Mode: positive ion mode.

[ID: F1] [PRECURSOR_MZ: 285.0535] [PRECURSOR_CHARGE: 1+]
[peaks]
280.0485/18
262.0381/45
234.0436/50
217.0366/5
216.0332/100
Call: Probably not a sample metabolite as such: calcium adduct ion, CaC13H13N2O3+. Estimated probability 0.75. Observed at 156 s.

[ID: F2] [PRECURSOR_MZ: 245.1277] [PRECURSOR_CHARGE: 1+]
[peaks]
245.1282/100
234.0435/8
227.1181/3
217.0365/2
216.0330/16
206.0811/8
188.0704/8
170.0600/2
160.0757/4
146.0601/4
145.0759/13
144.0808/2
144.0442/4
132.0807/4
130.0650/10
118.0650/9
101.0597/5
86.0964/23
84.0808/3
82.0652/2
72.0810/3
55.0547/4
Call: Tentative composition C14H17N2O2+. Estimated probability 0.80. Observed at 156 s.
Peak formulas, by exact mass: 245.1282 precursor; 227.1181 C14H15N2O+ loss of H2O; 188.0704 C11H10NO2+ loss of C3H7N; 170.0600 C11H8NO+ loss of C3H9NO; 160.0757 C10H10NO+ loss of C4H7NO; 146.0601 C9H8NO+ loss of C5H9NO; 145.0759 C9H9N2+; 144.0808 C10H10N+; 144.0442 C9H6NO+; 132.0807 C9H10N+; 130.0650 C9H8N+; 118.0650 C8H8N+; 101.0597 C5H9O2+; 86.0964 C5H12N+; 84.0808 C5H10N+; 82.0652 C5H8N+; 72.0810 C4H10N+; 55.0547 C4H7+

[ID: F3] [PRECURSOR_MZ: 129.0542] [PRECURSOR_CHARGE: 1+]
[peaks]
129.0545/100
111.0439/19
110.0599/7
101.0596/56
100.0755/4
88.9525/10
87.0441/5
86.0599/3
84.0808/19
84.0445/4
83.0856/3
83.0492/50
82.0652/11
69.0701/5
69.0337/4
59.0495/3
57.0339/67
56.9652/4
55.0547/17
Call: Mass differences fit H2O to 111.0439, CO to 101.0596, CH2O2 to 83.0492, C2H2O3 to 55.0547. Small ions: 111.0439 C6H7O2+, 101.0596 C5H9O2+, 87.0441 C4H7O2+, 84.0445 C4H6NO+, 83.0492 C5H7O+, 69.0701 C5H9+, 69.0337 C4H5O+, 57.0339 C3H5O+, 55.0547 C4H7+. Formula: undetermined. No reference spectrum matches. Observed at 154 s.

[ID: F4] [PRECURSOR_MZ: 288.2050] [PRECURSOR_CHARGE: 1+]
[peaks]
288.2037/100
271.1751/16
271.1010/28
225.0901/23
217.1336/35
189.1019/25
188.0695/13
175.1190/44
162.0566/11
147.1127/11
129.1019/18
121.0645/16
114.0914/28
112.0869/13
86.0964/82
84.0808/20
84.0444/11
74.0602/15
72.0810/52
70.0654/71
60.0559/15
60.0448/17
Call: Small ions: 129.1019 C6H13N2O+, 121.0645 C8H9O+, 114.0914 C6H12NO+, 112.0869 C5H10N3+, 86.0964 C5H12N+, 84.0808 C5H10N+, 84.0444 C4H6NO+, 74.0602 C3H8NO+, 72.0810 C4H10N+, 70.0654 C4H8N+, 60.0448 C2H6NO+. Formula: undetermined. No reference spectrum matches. Observed at 152 s.

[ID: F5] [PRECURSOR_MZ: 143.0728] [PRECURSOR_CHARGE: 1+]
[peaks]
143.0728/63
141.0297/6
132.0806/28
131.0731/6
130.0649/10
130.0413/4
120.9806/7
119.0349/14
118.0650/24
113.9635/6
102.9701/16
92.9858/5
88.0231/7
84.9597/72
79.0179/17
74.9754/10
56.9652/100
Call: Small ions: 130.0649 C9H8N+. Formula: undetermined. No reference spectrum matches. Observed at 157 s.

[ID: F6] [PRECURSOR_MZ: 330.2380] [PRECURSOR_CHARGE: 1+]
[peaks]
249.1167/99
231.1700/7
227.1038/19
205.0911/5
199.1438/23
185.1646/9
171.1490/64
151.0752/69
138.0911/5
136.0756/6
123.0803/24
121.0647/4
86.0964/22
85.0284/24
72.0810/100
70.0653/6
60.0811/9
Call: Likely formula C16H31N3O4 ([M+H]+, ion C16H32N3O4+). This scan alone may not settle the call. Estimated probability 0.88. Observed at 152 s.
Peak formulas, by exact mass: 231.1700 C11H23N2O3+ loss of C5H9NO; 199.1438 C10H19N2O2+; 185.1646 C10H21N2O+; 171.1490 C9H19N2O+; 151.0752 C9H11O2+; 138.0911 C8H12NO+; 136.0756 C8H10NO+; 123.0803 C8H11O+; 121.0647 C8H9O+; 86.0964 C5H12N+; 85.0284 C4H5O2+; 72.0810 C4H10N+; 70.0653 C4H8N+; 60.0811 C3H10N+

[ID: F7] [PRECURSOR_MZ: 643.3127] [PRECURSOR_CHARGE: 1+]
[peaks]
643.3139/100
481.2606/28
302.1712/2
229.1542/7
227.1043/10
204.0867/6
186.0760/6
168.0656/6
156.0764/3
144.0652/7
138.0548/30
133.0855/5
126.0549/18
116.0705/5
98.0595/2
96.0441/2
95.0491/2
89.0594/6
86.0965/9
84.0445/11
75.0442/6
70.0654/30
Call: Mass differences fit C6H10O5 to 481.2606. Small ions: 168.0656 C8H10NO3+, 156.0764 C6H10N3O2+, 144.0652 C6H10NO3+, 138.0548 C7H8NO2+, 126.0549 C6H8NO2+, 116.0705 C5H10NO2+, 96.0441 C5H6NO+, 95.0491 C6H7O+, 89.0594 C4H9O2+, 86.0965 C5H12N+, 84.0445 C4H6NO+, 75.0442 C3H7O2+, 70.0654 C4H8N+. Formula: undetermined. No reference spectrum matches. Observed at 152 s.

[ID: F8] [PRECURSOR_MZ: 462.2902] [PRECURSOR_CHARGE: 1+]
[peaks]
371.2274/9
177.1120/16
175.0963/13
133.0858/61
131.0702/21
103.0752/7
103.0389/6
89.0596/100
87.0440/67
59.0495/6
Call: [M+NH4]+ of C19H40O11; a weak lead is OCCOCCOCCOCCOCCOCCOCCOCCOCCOCO or something close to it. Estimated probability 0.51. Observed at 158 s.
Peak formulas, by exact mass: 371.2274 C16H35O9+ loss of C3H9NO2; 177.1120 C8H17O4+; 175.0963 C8H15O4+; 131.0702 C6H11O3+; 103.0752 C5H11O2+; 103.0389 C4H7O3+; 89.0596 C4H9O2+; 87.0440 C4H7O2+; 59.0495 C3H7O+

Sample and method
Organism or sample type: Homo sapiens
Instrument: Q Exactive
Study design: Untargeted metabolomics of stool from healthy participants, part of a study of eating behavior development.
This injection: material: stool; extract: ethanol-water (9:1); method: C18 RP-UHPLC, Q Exactive, positive mode; clinical group: healthy
Project: SEED Group - Eating behavior development in infants
